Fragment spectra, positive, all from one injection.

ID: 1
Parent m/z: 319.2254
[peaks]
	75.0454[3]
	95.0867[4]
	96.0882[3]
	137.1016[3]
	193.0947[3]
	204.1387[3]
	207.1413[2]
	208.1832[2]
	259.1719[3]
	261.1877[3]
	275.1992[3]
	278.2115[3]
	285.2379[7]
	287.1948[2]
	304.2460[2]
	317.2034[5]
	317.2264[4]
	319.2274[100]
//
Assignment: Tentative composition C20H31O3+. This scan alone may not settle the call. It comes off at 393 s.

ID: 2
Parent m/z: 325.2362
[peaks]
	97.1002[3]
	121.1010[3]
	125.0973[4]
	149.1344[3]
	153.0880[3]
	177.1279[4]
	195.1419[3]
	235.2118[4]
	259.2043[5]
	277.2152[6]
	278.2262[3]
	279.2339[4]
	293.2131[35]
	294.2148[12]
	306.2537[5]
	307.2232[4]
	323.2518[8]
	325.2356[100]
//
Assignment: Ion formula C19H33O4+; adduct and structure open. This scan alone may not settle the call. It comes off at 392 s.
Peak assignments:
  325.2356 C19H33O4+ (precursor)
  293.2131 C18H29O3+ (CH4O lost)
  277.2152 C18H29O2+ (CH4O2 lost)
  259.2043 C18H27O+ (CH6O3 lost)
  177.1279 C12H17O+
  121.1010 C9H13+
  97.1002 C7H13+

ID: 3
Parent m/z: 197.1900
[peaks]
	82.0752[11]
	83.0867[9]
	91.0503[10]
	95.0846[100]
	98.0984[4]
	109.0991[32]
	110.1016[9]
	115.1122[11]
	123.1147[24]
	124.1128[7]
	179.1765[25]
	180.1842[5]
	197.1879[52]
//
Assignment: Ion C13H25O+, likely [M+H]+ of C13H24O; structure open. This scan alone may not settle the call. It comes off at 393 s.
Peak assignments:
  197.1879 C13H25O+ (precursor)
  115.1122 C7H15O+ (C6H10 lost)
  95.0846 C7H11+
  83.0867 C6H11+
Chance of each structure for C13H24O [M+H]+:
  4-(2,6,6-Trimethyl-1-cyclohexenyl)-2-butanol, CC1=C(CCC(C)O)C(C)(C)CCC1 (19%)
  trideca-4,7-dien-2-ol, CCCCCC=CCC=CCC(C)O (7%)
  5,5,8a-trimethyl-2,3,4,6,7,8-hexahydro-1H-naphthalen-4a-ol, CC1(C)CCCC2(C)CCCCC12O (7%)
  something else (67%)

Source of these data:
Sample origin: Homo sapiens
Acquired on: maXis
Preparation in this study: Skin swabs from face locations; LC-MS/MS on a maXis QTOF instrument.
Treatment: Colgate facial cleanser
Time: day 14, 24 hours after use
Material: facial skin swab
Data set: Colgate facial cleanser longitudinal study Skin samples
